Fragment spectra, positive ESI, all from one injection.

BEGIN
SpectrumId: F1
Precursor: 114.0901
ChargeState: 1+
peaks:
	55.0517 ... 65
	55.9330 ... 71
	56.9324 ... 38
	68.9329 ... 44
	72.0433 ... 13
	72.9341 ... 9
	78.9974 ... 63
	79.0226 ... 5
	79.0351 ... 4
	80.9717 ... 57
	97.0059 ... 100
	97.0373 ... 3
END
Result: Best ion formula, uncertain: C6H12NO+. Some main peaks are unassigned, so the spectrum may be mixed. Elutes at 9.7 min.

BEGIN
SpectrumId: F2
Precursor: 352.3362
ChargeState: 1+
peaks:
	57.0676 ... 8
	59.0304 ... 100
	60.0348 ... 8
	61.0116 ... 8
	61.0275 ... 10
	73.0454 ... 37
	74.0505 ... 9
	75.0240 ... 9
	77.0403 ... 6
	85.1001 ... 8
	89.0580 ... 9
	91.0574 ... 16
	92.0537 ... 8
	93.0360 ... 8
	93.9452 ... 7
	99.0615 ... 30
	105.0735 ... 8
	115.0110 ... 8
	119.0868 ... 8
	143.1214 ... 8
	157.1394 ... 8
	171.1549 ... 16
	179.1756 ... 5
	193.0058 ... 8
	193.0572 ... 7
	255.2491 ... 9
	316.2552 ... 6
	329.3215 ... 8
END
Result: Small ions: 89.0580 C4H9O2+, 85.1001 C6H13+, 61.0275 C2H5O2+. Elutes at 9.7 min.

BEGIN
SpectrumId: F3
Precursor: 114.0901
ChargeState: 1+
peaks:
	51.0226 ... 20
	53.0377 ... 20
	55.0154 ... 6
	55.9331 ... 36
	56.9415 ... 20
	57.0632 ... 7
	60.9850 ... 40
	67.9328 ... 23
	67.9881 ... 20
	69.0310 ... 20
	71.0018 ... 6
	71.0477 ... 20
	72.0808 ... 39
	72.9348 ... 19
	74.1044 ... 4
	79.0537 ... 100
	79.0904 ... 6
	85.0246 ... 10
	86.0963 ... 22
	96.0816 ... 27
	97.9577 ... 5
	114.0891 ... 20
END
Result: Composition C6H12NO+; not identified further. Confidence 0.99. Elutes at 9.8 min.
Ranked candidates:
Leucine, CC(C)CC(N)C(=O)O as [M+H-H2O]+, p=0.24
4-imino-3-methylpentan-2-one, CC(=N)C(C)C(C)=O as [M+H]+, p=0.05
other, p=0.71
Annotated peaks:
114.0891 C6H12NO+ (precursor)
86.0963 C5H12N+ (CO lost)
79.0537 C6H7+ (H2O + NH3 lost)
72.0808 C4H10N+ (C2H2O lost)
71.0477 C4H7O+ (C2H5N lost)
53.0377 C4H5+ (C2H7NO lost)
51.0226 C4H3+ (C2H9NO lost)

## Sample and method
Organism: Brachypodium distachyon
Instrument: 6520 Quadrupole Time-of-Flight LC/MS
Sample: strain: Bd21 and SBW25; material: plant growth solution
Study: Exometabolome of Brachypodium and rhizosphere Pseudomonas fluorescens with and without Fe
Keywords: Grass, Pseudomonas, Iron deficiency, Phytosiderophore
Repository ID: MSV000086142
